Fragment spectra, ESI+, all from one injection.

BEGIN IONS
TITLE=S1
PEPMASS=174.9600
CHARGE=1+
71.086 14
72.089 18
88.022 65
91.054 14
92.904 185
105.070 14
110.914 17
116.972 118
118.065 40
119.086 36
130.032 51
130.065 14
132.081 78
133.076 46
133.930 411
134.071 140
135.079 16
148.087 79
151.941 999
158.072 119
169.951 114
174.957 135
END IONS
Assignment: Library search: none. Formula: undetermined. RT 531 s.

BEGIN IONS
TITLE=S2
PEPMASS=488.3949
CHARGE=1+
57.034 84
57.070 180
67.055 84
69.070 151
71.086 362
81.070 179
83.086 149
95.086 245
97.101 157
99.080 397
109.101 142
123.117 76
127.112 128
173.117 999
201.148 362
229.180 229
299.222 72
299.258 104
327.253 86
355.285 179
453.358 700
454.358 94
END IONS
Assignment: Ion formula probably C27H54NO6+. RT 530 s.
Peak formulas, by exact mass: 57.034 C3H5O+; 57.070 C4H9+; 67.055 C5H7+; 69.070 C5H9+; 71.086 C5H11+; 81.070 C6H9+; 83.086 C6H11+; 95.086 C7H11+; 97.101 C7H13+; 99.080 C6H11O+; 109.101 C8H13+; 123.117 C9H15+; 127.112 C8H15O+; 173.117 C9H17O3+; 201.148 C11H21O3+; 229.180 C13H25O3+; 299.222 C17H31O4+; 299.258 C18H35O3+; 327.253 C19H35O4+; 355.285 C21H39O4+; 453.358 C27H49O5+ loss of H2O + NH3

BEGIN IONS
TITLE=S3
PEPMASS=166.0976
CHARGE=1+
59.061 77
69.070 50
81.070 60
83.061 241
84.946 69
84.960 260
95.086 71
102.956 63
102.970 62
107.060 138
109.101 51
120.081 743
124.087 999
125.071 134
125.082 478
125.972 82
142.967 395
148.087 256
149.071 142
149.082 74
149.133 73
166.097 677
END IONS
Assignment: Likely formula C8H11N3O ([M+H]+, ion C8H12N3O+). RT 529 s.
Peak formulas, by exact mass: 59.061 C2H7N2+; 69.070 C5H9+ loss of C3H3N3O; 81.070 C6H9+ loss of C2H3N3O; 83.061 C4H7N2+ loss of C4H5NO; 95.086 C7H11+ loss of CHN3O; 107.060 C6H7N2+ loss of C2H5NO; 124.087 C6H10N3+ loss of C2H2O; 125.071 C6H9N2O+ loss of C2H3N; 148.087 C8H10N3+ loss of H2O; 149.071 C8H9N2O+ loss of NH3; 166.097 C8H12N3O+ (precursor)

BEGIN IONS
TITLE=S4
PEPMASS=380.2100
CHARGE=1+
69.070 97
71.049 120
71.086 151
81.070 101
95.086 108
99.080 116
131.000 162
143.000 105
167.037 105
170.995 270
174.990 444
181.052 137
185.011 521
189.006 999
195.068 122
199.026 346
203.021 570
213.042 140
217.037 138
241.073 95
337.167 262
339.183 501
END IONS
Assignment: Reads as metal adduct ion. RT 529 s.

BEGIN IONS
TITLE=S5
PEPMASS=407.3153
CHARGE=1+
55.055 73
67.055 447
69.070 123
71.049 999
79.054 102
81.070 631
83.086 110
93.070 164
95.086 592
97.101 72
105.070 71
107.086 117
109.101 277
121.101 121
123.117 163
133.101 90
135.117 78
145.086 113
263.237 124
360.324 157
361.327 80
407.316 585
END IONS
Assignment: Ion formula probably C25H43O4+. RT 538 s.
Peak formulas, by exact mass: 55.055 C4H7+; 67.055 C5H7+; 69.070 C5H9+; 71.049 C4H7O+; 79.054 C6H7+; 81.070 C6H9+; 83.086 C6H11+; 93.070 C7H9+; 95.086 C7H11+; 97.101 C7H13+; 105.070 C8H9+; 107.086 C8H11+; 109.101 C8H13+; 121.101 C9H13+; 123.117 C9H15+; 133.101 C10H13+; 135.117 C10H15+; 145.086 C7H13O3+; 263.237 C18H31O+; 407.316 C25H43O4+ (precursor)

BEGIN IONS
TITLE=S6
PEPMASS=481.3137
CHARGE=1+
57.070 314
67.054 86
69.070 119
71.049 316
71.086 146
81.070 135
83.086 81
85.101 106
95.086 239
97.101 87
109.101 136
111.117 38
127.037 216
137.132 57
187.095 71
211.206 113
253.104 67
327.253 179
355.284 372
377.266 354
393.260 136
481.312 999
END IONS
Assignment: Ion formula probably C25H46NaO7+. RT 535 s.
Peak formulas, by exact mass: 57.070 C4H9+; 67.054 C5H7+; 69.070 C5H9+; 71.049 C4H7O+; 71.086 C5H11+; 81.070 C6H9+; 83.086 C6H11+; 85.101 C6H13+; 95.086 C7H11+; 97.101 C7H13+; 109.101 C8H13+; 111.117 C8H15+; 127.037 C4H8NaO3+; 137.132 C10H17+; 211.206 C14H27O+; 253.104 C11H18NaO5+; 327.253 C19H35O4+; 355.284 C21H39O4+; 377.266 C21H38NaO4+; 393.260 C21H38NaO5+ loss of C4H8O2; 481.312 C25H46NaO7+ (precursor)

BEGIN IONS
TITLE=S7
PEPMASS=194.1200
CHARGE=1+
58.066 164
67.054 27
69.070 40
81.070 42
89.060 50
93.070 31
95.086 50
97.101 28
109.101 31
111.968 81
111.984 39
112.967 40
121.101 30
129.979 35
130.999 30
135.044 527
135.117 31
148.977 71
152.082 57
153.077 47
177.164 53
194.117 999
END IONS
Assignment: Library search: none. Formula: undetermined. Small ions: 89.060 C4H9O2+, 58.066 C3H8N+. RT 529 s.

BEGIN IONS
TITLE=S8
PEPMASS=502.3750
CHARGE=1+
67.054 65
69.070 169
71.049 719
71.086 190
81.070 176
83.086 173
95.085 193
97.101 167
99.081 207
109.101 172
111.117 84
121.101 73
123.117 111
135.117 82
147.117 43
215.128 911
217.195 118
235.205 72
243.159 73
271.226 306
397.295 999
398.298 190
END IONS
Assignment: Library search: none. Candidate ion formulas, none certain: C27H52NO7+, score 0.55. Under C27H52NO7+: main product ions: 397.295 C23H41O5+, 271.226 C16H31O3+, 243.159 C13H23O4+, 235.205 C16H27O+, 217.195 C16H25+, 215.128 C11H19O4+, 147.117 C11H15+, 135.117 C10H15+, 123.117 C9H15+, 121.101 C9H13+, 111.117 C8H15+, 109.101 C8H13+, 99.081 C6H11O+, 97.101 C7H13+, 95.085 C7H11+, 83.086 C6H11+, 81.070 C6H9+, 71.086 C5H11+, 71.049 C4H7O+, 69.070 C5H9+, 67.054 C5H7+. RT 533 s.

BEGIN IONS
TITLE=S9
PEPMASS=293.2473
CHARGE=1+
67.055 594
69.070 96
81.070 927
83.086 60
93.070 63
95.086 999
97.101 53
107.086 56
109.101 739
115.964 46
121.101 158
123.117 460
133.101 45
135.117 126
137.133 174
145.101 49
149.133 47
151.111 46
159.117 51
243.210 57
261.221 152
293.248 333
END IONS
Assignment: Tentatively the lipid FA 18:3 methyl ester (C19H32O2, [M+H]+). RT 536 s.
Peak formulas, by exact mass: 67.055 C5H7+; 69.070 C5H9+; 81.070 C6H9+; 83.086 C6H11+; 93.070 C7H9+; 95.086 C7H11+; 97.101 C7H13+; 107.086 C8H11+; 109.101 C8H13+; 121.101 C9H13+; 123.117 C9H15+; 133.101 C10H13+; 135.117 C10H15+; 137.133 C10H17+; 145.101 C11H13+; 149.133 C11H17+; 151.111 C10H15O+; 159.117 C12H15+; 243.210 C18H27+ loss of CH6O2; 261.221 C18H29O+ loss of CH4O; 293.248 C19H33O2+ (precursor)

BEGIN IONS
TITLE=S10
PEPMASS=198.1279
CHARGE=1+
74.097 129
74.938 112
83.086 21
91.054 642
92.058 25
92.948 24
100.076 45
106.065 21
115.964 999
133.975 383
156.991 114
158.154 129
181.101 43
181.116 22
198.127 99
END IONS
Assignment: The ion is C14H16N+. Much of the strong signal is not assigned to this ion. RT 537 s.

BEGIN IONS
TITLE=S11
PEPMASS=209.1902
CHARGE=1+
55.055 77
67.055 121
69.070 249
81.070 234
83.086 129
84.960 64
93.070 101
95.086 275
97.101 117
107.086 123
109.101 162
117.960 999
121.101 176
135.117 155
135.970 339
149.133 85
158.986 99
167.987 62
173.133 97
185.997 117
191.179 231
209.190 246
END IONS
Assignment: The ion is C14H25O+. RT 529 s.
Peak formulas, by exact mass: 55.055 C4H7+; 67.055 C5H7+; 69.070 C5H9+; 81.070 C6H9+; 83.086 C6H11+; 93.070 C7H9+; 95.086 C7H11+; 97.101 C7H13+; 107.086 C8H11+; 109.101 C8H13+; 121.101 C9H13+ loss of C5H12O; 135.117 C10H15+ loss of C4H10O; 149.133 C11H17+ loss of C3H8O; 191.179 C14H23+ loss of H2O; 209.190 C14H25O+ (precursor)

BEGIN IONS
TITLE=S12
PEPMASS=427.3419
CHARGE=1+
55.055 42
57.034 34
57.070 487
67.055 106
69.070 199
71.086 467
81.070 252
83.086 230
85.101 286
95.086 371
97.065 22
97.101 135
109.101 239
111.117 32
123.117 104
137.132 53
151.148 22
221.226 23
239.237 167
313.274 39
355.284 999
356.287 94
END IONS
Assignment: Ion formula probably C25H47O5+. RT 536 s.
Peak formulas, by exact mass: 55.055 C4H7+; 57.070 C4H9+; 67.055 C5H7+; 69.070 C5H9+; 71.086 C5H11+; 81.070 C6H9+; 83.086 C6H11+; 85.101 C6H13+; 95.086 C7H11+; 97.101 C7H13+; 109.101 C8H13+; 123.117 C9H15+; 137.132 C10H17+; 239.237 C16H31O+; 355.284 C21H39O4+ loss of C4H8O

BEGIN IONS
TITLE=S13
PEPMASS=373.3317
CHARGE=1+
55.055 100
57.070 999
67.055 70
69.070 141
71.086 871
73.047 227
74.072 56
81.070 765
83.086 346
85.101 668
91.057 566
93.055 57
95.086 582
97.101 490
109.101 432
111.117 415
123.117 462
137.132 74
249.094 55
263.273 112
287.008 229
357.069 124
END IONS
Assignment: Likely the lipid MG 19:0 (C22H44O4, [M+H]+). RT 531 s.
Peak formulas, by exact mass: 55.055 C4H7+; 57.070 C4H9+; 67.055 C5H7+; 69.070 C5H9+; 71.086 C5H11+; 81.070 C6H9+; 83.086 C6H11+; 85.101 C6H13+; 93.055 C3H9O3+; 95.086 C7H11+; 97.101 C7H13+; 109.101 C8H13+; 111.117 C8H15+; 123.117 C9H15+; 137.132 C10H17+; 263.273 C19H35+

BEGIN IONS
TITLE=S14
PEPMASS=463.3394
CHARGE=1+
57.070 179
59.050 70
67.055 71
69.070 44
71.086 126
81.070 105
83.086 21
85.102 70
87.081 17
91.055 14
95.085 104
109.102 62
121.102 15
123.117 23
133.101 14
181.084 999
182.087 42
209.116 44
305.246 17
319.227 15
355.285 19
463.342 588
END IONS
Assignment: Ion formula probably C26H48NaO5+. RT 537 s.
Peak formulas, by exact mass: 57.070 C4H9+; 59.050 C3H7O+; 67.055 C5H7+; 69.070 C5H9+; 71.086 C5H11+; 81.070 C6H9+; 85.102 C6H13+; 95.085 C7H11+; 109.102 C8H13+; 181.084 C8H14NaO3+; 463.342 C26H48NaO5+ (precursor)

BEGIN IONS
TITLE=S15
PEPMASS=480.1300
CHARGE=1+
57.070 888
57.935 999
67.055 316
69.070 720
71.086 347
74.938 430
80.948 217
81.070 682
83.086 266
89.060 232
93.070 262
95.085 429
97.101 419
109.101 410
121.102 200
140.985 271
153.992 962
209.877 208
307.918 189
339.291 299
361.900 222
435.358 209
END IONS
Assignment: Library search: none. Formula: undetermined. Small ions: 121.102 C9H13+, 109.101 C8H13+, 97.101 C7H13+, 95.085 C7H11+, 93.070 C7H9+, 89.060 C4H9O2+, 83.086 C6H11+, 81.070 C6H9+, 71.086 C5H11+, 69.070 C5H9+, 67.055 C5H7+, 57.070 C4H9+. RT 528 s.

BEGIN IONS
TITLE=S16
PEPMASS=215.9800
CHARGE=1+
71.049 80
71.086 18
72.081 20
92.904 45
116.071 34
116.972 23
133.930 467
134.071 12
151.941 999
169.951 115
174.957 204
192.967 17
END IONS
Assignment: Reads as inorganic or metal-containing ion. RT 532 s.

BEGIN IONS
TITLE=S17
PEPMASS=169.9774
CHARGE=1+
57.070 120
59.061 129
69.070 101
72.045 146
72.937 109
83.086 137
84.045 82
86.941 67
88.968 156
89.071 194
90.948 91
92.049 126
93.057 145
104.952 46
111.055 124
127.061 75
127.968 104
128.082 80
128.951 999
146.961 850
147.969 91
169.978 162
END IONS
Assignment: Reads as inorganic or metal-containing ion. This scan alone may not settle the call. RT 532 s.

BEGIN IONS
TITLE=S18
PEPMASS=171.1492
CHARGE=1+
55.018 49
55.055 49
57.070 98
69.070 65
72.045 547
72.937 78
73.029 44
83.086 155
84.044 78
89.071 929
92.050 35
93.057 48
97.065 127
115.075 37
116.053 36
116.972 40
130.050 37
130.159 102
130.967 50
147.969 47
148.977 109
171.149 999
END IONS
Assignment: [M+H]+ of C9H18N2O; best candidate, uncertain: 3-Cyclohexyl-1,1-dimethylurea, CN(C)C(=O)NC1CCCCC1. RT 535 s.
Candidates for C9H18N2O [M+H]+, with the chance of each: 3-Cyclohexyl-1,1-dimethylurea, CN(C)C(=O)NC1CCCCC1: 0.57; not listed: 0.43
Peak formulas, by exact mass: 55.018 C3H3O+; 55.055 C4H7+; 57.070 C4H9+; 69.070 C5H9+; 72.045 C3H6NO+ loss of C6H13N; 83.086 C6H11+ loss of C3H8N2O; 84.044 C4H6NO+ loss of C5H13N; 89.071 C3H9N2O+ loss of C6H10; 97.065 C6H9O+ loss of C3H10N2; 171.149 C9H19N2O+ (precursor)

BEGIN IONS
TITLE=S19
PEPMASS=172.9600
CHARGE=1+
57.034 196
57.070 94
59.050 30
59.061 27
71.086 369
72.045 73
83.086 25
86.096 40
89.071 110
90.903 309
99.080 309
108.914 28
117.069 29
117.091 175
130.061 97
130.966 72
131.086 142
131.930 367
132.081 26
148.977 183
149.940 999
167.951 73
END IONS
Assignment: Reads as inorganic or metal-containing ion. This scan alone may not settle the call. RT 533 s.

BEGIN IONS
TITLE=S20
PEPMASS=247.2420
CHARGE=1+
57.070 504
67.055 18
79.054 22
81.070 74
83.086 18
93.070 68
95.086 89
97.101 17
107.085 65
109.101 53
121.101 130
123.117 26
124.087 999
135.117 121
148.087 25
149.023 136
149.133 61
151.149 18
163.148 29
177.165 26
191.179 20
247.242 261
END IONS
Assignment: The ion is C18H31+. Much of the strong signal is not assigned to this ion. RT 537 s.

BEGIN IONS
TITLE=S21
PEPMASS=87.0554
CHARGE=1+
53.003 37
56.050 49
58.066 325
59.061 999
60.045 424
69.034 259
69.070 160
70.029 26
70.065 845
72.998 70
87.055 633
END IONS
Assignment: Likely formula C3H6N2O ([M+H]+, ion C3H7N2O+). RT 532 s.

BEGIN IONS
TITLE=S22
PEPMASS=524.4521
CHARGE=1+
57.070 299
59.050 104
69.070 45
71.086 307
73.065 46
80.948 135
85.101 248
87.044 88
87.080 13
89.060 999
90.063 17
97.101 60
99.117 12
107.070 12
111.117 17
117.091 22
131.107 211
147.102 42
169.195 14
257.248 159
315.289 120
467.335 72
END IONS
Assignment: Likely formula C28H58O7 ([M+NH4]+, ion C28H62NO7+). Likely class: Organooxygen compounds. RT 535 s.
Candidates for C28H58O7 [M+NH4]+, with the chance of each: CCCCCCCCCCCCOCC(C)OCC(C)OCC(C)OCC(C)OCCOCCO: 0.16; not listed: 0.84
Peak formulas, by exact mass: 57.070 C4H9+; 59.050 C3H7O+; 69.070 C5H9+; 71.086 C5H11+; 73.065 C4H9O+; 85.101 C6H13+; 87.044 C4H7O2+; 97.101 C7H13+; 131.107 C7H15O2+; 147.102 C7H15O3+; 257.248 C16H33O2+

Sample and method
Source given for the study: food fermentation metagenome
Mass spectrometer: Q Exactive
Preparation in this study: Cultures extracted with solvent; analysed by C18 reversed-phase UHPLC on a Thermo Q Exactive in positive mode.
Method: C18 RP-UHPLC positive, Q Exactive
Dataset: cheese cultures - Jan 2018
